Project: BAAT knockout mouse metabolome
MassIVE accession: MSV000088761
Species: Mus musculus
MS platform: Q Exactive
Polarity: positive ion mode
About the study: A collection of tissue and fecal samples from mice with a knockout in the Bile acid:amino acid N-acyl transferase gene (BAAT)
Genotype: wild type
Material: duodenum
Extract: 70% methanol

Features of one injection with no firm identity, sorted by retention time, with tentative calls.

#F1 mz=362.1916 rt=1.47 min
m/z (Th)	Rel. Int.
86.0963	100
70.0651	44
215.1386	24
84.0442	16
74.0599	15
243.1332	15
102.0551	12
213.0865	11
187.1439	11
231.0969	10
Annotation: Tentatively Ile-Glu-Thr, CCC(C)C(N)C(=O)NC(CCC(=O)O)C(=O)NC(C(=O)O)C(C)O or a related isomer (C15H27N3O7, [M+H]+). Likely class: Polypeptides.
Candidates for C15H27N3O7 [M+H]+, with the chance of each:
- Ile-Glu-Thr, CCC(C)C(N)C(=O)NC(CCC(=O)O)C(=O)NC(C(=O)O)C(C)O 0.24
- Leu-Glu-Thr, CC(C)CC(N)C(=O)NC(CCC(=O)O)C(=O)NC(C(=O)O)C(C)O 0.07
- none of these 0.69
Assigned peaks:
- 70.0651: C4H8N+
- 74.0599: C3H8NO+
- 84.0442: C4H6NO+
- 86.0963: C5H12N+
- 102.0551: C4H8NO2+
- 187.1439: C9H19N2O2+
- 213.0865: C9H13N2O4+
- 215.1386: C10H19N2O3+
- 231.0969: C9H15N2O5+
- 243.1332: C11H19N2O4+

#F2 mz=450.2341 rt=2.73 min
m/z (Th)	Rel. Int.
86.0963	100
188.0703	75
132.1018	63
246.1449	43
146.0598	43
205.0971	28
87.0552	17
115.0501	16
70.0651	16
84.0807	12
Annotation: Fragments with one fitting formula: 132.1018 C6H14NO2+, 115.0501 C4H7N2O2+, 87.0552 C3H7N2O+, 86.0963 C5H12N+, 84.0807 C5H10N+, 70.0651 C4H8N+. Often a marker: 86.0963 (leucine or isoleucine immonium), 70.0651 (proline immonium); isomers are possible. Formula candidates: C21H32N5O6+, score 0.41.

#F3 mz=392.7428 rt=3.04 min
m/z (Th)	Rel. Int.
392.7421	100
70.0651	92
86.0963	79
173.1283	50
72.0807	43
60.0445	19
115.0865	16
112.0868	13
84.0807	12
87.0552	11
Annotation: Fragments with one fitting formula: 173.1283 C8H17N2O2+, 115.0865 C5H11N2O+, 112.0868 C5H10N3+, 87.0552 C3H7N2O+, 86.0963 C5H12N+, 84.0807 C5H10N+, 72.0807 C4H10N+, 70.0651 C4H8N+, 60.0445 C2H6NO+. Often a marker: 86.0963 (leucine or isoleucine immonium), 70.0651 (proline immonium); isomers are possible.

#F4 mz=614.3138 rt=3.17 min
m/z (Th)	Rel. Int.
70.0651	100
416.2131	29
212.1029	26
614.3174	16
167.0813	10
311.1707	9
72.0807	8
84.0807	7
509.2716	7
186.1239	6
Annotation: Best ion formula, uncertain: C26H44N7O10+. Another ion of the same compound would help confirm this.
Assigned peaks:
- 70.0651: C4H8N+
- 72.0807: C4H10N+
- 84.0807: C5H10N+
- 167.0813: C8H11N2O2+
- 186.1239: C8H16N3O2+
- 212.1029: C9H14N3O3+
- 416.2131: C17H30N5O7+
- 509.2716: C23H37N6O7+
- 614.3174: precursor

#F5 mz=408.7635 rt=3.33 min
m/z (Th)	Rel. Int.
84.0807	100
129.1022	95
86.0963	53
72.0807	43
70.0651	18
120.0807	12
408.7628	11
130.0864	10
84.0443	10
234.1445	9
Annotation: Fragments with one fitting formula: 130.0864 C6H12NO2+, 129.1022 C6H13N2O+, 120.0807 C8H10N+, 86.0963 C5H12N+, 84.0807 C5H10N+, 84.0443 C4H6NO+, 72.0807 C4H10N+, 70.0651 C4H8N+. Often a marker: 86.0963 (leucine or isoleucine immonium), 84.0807 (lysine or pipecolate immonium), 70.0651 (proline immonium); isomers are possible.

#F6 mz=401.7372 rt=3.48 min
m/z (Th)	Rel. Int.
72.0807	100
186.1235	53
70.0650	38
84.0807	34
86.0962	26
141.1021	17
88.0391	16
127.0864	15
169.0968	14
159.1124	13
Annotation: Fragments with one fitting formula: 169.0968 C8H13N2O2+, 159.1124 C7H15N2O2+, 141.1021 C7H13N2O+, 127.0864 C6H11N2O+, 88.0391 C3H6NO2+, 86.0962 C5H12N+, 84.0807 C5H10N+, 72.0807 C4H10N+, 70.0650 C4H8N+. Often a marker: 86.0962 (leucine or isoleucine immonium), 84.0807 (lysine or pipecolate immonium), 70.0650 (proline immonium); isomers are possible.

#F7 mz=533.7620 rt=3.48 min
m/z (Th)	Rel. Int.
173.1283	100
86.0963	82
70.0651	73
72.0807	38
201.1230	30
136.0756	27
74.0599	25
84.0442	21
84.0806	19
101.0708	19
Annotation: Fragments with one fitting formula: 173.1283 C8H17N2O2+, 136.0756 C8H10NO+, 101.0708 C4H9N2O+, 86.0963 C5H12N+, 84.0806 C5H10N+, 84.0442 C4H6NO+, 74.0599 C3H8NO+, 72.0807 C4H10N+, 70.0651 C4H8N+. Often a marker: 136.0756 (tyrosine immonium), 86.0963 (leucine or isoleucine immonium), 84.0806 (lysine or pipecolate immonium); isomers are possible.

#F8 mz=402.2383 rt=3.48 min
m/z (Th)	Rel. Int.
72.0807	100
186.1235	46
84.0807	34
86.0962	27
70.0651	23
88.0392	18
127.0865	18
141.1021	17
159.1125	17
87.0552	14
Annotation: Formula candidates: C22H32N3O4+, score 0.76. The first would be C22H31N3O4 as [M+H]+. If C22H32N3O4+: main product ions: 186.1235 C8H16N3O2+, 159.1125 C7H15N2O2+, 141.1021 C7H13N2O+, 127.0865 C6H11N2O+, 88.0392 C3H6NO2+, 87.0552 C3H7N2O+, 86.0962 C5H12N+, 84.0807 C5H10N+, 72.0807 C4H10N+, 70.0651 C4H8N+.

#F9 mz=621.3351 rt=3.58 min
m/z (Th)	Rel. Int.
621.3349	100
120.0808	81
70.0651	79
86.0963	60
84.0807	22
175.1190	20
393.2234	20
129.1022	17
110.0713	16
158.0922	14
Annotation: Fragments with one fitting formula: 158.0922 C6H12N3O2+, 129.1022 C6H13N2O+, 120.0808 C8H10N+, 110.0713 C5H8N3+, 86.0963 C5H12N+, 84.0807 C5H10N+, 70.0651 C4H8N+. Often a marker: 120.0808 (phenylalanine immonium), 110.0713 (histidine immonium), 86.0963 (leucine or isoleucine immonium); isomers are possible.

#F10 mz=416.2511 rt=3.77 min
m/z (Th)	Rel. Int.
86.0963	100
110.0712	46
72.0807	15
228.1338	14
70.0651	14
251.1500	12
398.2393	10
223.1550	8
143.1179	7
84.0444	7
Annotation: C18H34N5O6+; most likely C18H33N5O6 as [M+H]+. No structure assigned. Likely class: Polypeptides.
Assigned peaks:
- 70.0651: C4H8N+
- 72.0807: C4H10N+
- 84.0444: C4H6NO+
- 86.0963: C5H12N+
- 110.0712: C5H8N3+
- 143.1179: C7H15N2O+
- 223.1550: C11H19N4O+
- 228.1338: C10H18N3O3+
- 251.1500: C12H19N4O2+
- 398.2393: C18H32N5O5+ (H2O lost)

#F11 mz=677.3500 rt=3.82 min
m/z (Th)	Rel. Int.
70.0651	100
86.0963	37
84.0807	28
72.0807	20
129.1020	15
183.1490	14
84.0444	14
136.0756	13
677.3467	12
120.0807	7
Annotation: Fragments with one fitting formula: 136.0756 C8H10NO+, 129.1020 C6H13N2O+, 120.0807 C8H10N+, 86.0963 C5H12N+, 84.0807 C5H10N+, 84.0444 C4H6NO+, 72.0807 C4H10N+, 70.0651 C4H8N+. Often a marker: 86.0963 (leucine or isoleucine immonium), 84.0807 (lysine or pipecolate immonium), 70.0651 (proline immonium); isomers are possible. Formula candidates: C32H49N6O10+, score 0.19.

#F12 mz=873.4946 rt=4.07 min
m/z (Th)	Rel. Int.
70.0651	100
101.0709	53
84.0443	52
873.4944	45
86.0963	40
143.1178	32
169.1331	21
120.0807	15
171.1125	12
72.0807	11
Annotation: Fragments with one fitting formula: 171.1125 C8H15N2O2+, 169.1331 C9H17N2O+, 143.1178 C7H15N2O+, 120.0807 C8H10N+, 101.0709 C4H9N2O+, 86.0963 C5H12N+, 84.0443 C4H6NO+, 72.0807 C4H10N+, 70.0651 C4H8N+. Often a marker: 86.0963 (leucine or isoleucine immonium), 84.0443 (glutamate or glutamine fragment), 70.0651 (proline immonium); isomers are possible.

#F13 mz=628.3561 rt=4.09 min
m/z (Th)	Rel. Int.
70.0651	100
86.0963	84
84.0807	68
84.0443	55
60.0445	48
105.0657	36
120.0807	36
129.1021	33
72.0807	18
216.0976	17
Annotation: Fragments with one fitting formula: 129.1021 C6H13N2O+, 120.0807 C8H10N+, 105.0657 C3H9N2O2+, 86.0963 C5H12N+, 84.0807 C5H10N+, 84.0443 C4H6NO+, 72.0807 C4H10N+, 70.0651 C4H8N+, 60.0445 C2H6NO+. Often a marker: 120.0807 (phenylalanine immonium), 86.0963 (leucine or isoleucine immonium), 84.0807 (lysine or pipecolate immonium); isomers are possible.

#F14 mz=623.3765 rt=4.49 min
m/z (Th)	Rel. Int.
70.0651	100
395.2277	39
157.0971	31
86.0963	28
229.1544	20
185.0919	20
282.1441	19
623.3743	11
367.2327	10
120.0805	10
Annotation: Best ion formula, uncertain: C30H51N6O8+. Another ion of the same compound would help confirm this.
Assigned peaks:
- 70.0651: C4H8N+
- 86.0963: C5H12N+
- 120.0805: C8H10N+
- 157.0971: C7H13N2O2+
- 185.0919: C8H13N2O3+
- 229.1544: C11H21N2O3+
- 282.1441: C13H20N3O4+
- 395.2277: C19H31N4O5+
- 623.3743: precursor

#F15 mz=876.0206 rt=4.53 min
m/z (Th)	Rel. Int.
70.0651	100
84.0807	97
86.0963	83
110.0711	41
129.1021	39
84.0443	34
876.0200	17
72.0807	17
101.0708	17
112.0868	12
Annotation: Fragments with one fitting formula: 129.1021 C6H13N2O+, 112.0868 C5H10N3+, 110.0711 C5H8N3+, 101.0708 C4H9N2O+, 86.0963 C5H12N+, 84.0807 C5H10N+, 84.0443 C4H6NO+, 72.0807 C4H10N+, 70.0651 C4H8N+. Often a marker: 110.0711 (histidine immonium), 86.0963 (leucine or isoleucine immonium), 84.0807 (lysine or pipecolate immonium); isomers are possible.

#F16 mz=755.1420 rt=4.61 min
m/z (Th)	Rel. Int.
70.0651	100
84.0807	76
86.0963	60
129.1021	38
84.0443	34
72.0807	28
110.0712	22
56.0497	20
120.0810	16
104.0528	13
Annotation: Fragments with one fitting formula: 129.1021 C6H13N2O+, 120.0810 C8H10N+, 110.0712 C5H8N3+, 86.0963 C5H12N+, 84.0807 C5H10N+, 84.0443 C4H6NO+, 72.0807 C4H10N+, 70.0651 C4H8N+, 56.0497 C3H6N+. Often a marker: 120.0810 (phenylalanine immonium), 110.0712 (histidine immonium), 86.0963 (leucine or isoleucine immonium); isomers are possible.

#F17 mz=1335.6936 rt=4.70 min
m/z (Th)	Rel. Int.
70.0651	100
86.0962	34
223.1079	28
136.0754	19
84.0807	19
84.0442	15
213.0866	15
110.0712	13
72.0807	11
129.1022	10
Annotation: Fragments with one fitting formula: 136.0754 C8H10NO+, 129.1022 C6H13N2O+, 110.0712 C5H8N3+, 86.0962 C5H12N+, 84.0807 C5H10N+, 84.0442 C4H6NO+, 72.0807 C4H10N+, 70.0651 C4H8N+. Often a marker: 136.0754 (tyrosine immonium), 86.0962 (leucine or isoleucine immonium), 84.0807 (lysine or pipecolate immonium); isomers are possible.

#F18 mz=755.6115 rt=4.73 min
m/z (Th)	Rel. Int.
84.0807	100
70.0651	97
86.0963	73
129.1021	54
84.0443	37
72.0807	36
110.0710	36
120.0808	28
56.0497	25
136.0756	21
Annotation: Fragments with one fitting formula: 136.0756 C8H10NO+, 129.1021 C6H13N2O+, 120.0808 C8H10N+, 110.0710 C5H8N3+, 86.0963 C5H12N+, 84.0807 C5H10N+, 84.0443 C4H6NO+, 72.0807 C4H10N+, 70.0651 C4H8N+, 56.0497 C3H6N+. Often a marker: 136.0756 (tyrosine immonium), 120.0808 (phenylalanine immonium), 110.0710 (histidine immonium); isomers are possible.

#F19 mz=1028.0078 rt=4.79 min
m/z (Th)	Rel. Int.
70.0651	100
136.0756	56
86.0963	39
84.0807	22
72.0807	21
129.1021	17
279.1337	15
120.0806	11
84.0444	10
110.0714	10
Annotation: Fragments with one fitting formula: 136.0756 C8H10NO+, 129.1021 C6H13N2O+, 120.0806 C8H10N+, 110.0714 C5H8N3+, 86.0963 C5H12N+, 84.0807 C5H10N+, 84.0444 C4H6NO+, 72.0807 C4H10N+, 70.0651 C4H8N+. Often a marker: 136.0756 (tyrosine immonium), 86.0963 (leucine or isoleucine immonium), 84.0807 (lysine or pipecolate immonium); isomers are possible.

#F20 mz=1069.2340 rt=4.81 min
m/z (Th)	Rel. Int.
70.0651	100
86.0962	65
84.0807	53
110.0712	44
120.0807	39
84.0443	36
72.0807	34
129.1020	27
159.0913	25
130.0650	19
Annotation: Fragments with one fitting formula: 159.0913 C10H11N2+, 130.0650 C9H8N+, 129.1020 C6H13N2O+, 120.0807 C8H10N+, 110.0712 C5H8N3+, 86.0962 C5H12N+, 84.0807 C5H10N+, 84.0443 C4H6NO+, 72.0807 C4H10N+, 70.0651 C4H8N+. Often a marker: 159.0913 (tryptophan immonium), 130.0650 (indole methylene), 120.0807 (phenylalanine immonium); isomers are possible.

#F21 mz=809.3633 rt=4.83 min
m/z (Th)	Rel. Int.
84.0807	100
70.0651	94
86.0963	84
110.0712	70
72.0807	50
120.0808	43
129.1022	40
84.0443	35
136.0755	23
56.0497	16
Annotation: Fragments with one fitting formula: 136.0755 C8H10NO+, 129.1022 C6H13N2O+, 120.0808 C8H10N+, 110.0712 C5H8N3+, 86.0963 C5H12N+, 84.0807 C5H10N+, 84.0443 C4H6NO+, 72.0807 C4H10N+, 70.0651 C4H8N+, 56.0497 C3H6N+. Often a marker: 136.0755 (tyrosine immonium), 120.0808 (phenylalanine immonium), 110.0712 (histidine immonium); isomers are possible.

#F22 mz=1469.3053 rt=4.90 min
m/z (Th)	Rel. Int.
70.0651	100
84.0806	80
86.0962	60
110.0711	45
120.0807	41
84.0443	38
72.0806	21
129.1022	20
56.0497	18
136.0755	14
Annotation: Fragments with one fitting formula: 136.0755 C8H10NO+, 129.1022 C6H13N2O+, 120.0807 C8H10N+, 110.0711 C5H8N3+, 86.0962 C5H12N+, 84.0806 C5H10N+, 84.0443 C4H6NO+, 72.0806 C4H10N+, 70.0651 C4H8N+, 56.0497 C3H6N+. Often a marker: 120.0807 (phenylalanine immonium), 110.0711 (histidine immonium), 86.0962 (leucine or isoleucine immonium); isomers are possible.

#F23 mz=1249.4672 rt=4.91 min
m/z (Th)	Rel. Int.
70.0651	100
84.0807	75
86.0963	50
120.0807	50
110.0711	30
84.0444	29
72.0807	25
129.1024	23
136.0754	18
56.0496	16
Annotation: Fragments with one fitting formula: 136.0754 C8H10NO+, 129.1024 C6H13N2O+, 120.0807 C8H10N+, 110.0711 C5H8N3+, 86.0963 C5H12N+, 84.0807 C5H10N+, 84.0444 C4H6NO+, 72.0807 C4H10N+, 70.0651 C4H8N+, 56.0496 C3H6N+. Often a marker: 136.0754 (tyrosine immonium), 120.0807 (phenylalanine immonium), 110.0711 (histidine immonium); isomers are possible.

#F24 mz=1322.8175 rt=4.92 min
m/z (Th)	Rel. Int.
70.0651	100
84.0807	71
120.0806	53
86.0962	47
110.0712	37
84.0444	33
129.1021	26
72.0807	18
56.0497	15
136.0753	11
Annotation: Fragments with one fitting formula: 136.0753 C8H10NO+, 129.1021 C6H13N2O+, 120.0806 C8H10N+, 110.0712 C5H8N3+, 86.0962 C5H12N+, 84.0807 C5H10N+, 84.0444 C4H6NO+, 72.0807 C4H10N+, 70.0651 C4H8N+, 56.0497 C3H6N+. Often a marker: 120.0806 (phenylalanine immonium), 110.0712 (histidine immonium), 86.0962 (leucine or isoleucine immonium); isomers are possible.

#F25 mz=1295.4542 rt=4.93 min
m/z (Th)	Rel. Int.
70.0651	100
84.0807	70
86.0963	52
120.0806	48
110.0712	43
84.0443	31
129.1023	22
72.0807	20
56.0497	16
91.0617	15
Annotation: Fragments with one fitting formula: 129.1023 C6H13N2O+, 120.0806 C8H10N+, 110.0712 C5H8N3+, 86.0963 C5H12N+, 84.0807 C5H10N+, 84.0443 C4H6NO+, 72.0807 C4H10N+, 70.0651 C4H8N+, 56.0497 C3H6N+. Often a marker: 120.0806 (phenylalanine immonium), 110.0712 (histidine immonium), 86.0963 (leucine or isoleucine immonium); isomers are possible.

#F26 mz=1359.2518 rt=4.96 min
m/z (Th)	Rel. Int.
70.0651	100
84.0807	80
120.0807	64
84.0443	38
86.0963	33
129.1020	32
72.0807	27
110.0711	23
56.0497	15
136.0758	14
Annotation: Fragments with one fitting formula: 136.0758 C8H10NO+, 129.1020 C6H13N2O+, 120.0807 C8H10N+, 110.0711 C5H8N3+, 86.0963 C5H12N+, 84.0807 C5H10N+, 84.0443 C4H6NO+, 72.0807 C4H10N+, 70.0651 C4H8N+, 56.0497 C3H6N+. Often a marker: 120.0807 (phenylalanine immonium), 110.0711 (histidine immonium), 86.0963 (leucine or isoleucine immonium); isomers are possible.

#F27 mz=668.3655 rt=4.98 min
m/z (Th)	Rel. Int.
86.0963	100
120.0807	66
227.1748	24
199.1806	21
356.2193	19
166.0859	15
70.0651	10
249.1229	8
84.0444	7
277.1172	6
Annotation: Fragments with one fitting formula: 120.0807 C8H10N+, 86.0963 C5H12N+, 84.0444 C4H6NO+, 70.0651 C4H8N+. Often a marker: 120.0807 (phenylalanine immonium), 86.0963 (leucine or isoleucine immonium); isomers are possible.

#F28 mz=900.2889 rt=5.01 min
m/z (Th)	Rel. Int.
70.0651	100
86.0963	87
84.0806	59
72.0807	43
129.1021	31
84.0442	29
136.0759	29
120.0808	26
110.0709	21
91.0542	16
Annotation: Fragments with one fitting formula: 136.0759 C8H10NO+, 129.1021 C6H13N2O+, 120.0808 C8H10N+, 110.0709 C5H8N3+, 91.0542 C7H7+, 86.0963 C5H12N+, 84.0806 C5H10N+, 84.0442 C4H6NO+, 72.0807 C4H10N+, 70.0651 C4H8N+. Often a marker: 136.0759 (tyrosine immonium), 120.0808 (phenylalanine immonium), 110.0709 (histidine immonium); isomers are possible.

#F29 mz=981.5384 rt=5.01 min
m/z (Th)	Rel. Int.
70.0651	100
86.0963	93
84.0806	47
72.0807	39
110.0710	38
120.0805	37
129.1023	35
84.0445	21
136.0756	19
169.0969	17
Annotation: Fragments with one fitting formula: 169.0969 C8H13N2O2+, 136.0756 C8H10NO+, 129.1023 C6H13N2O+, 120.0805 C8H10N+, 110.0710 C5H8N3+, 86.0963 C5H12N+, 84.0806 C5H10N+, 84.0445 C4H6NO+, 72.0807 C4H10N+, 70.0651 C4H8N+. Often a marker: 136.0756 (tyrosine immonium), 120.0805 (phenylalanine immonium), 110.0710 (histidine immonium); isomers are possible.

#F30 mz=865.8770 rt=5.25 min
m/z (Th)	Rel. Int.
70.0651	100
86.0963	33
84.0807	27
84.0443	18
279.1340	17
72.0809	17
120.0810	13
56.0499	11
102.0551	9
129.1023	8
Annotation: Fragments with one fitting formula: 129.1023 C6H13N2O+, 120.0810 C8H10N+, 102.0551 C4H8NO2+, 86.0963 C5H12N+, 84.0807 C5H10N+, 84.0443 C4H6NO+, 72.0809 C4H10N+, 70.0651 C4H8N+, 56.0499 C3H6N+. Often a marker: 86.0963 (leucine or isoleucine immonium), 84.0807 (lysine or pipecolate immonium), 84.0443 (glutamate or glutamine fragment); isomers are possible.
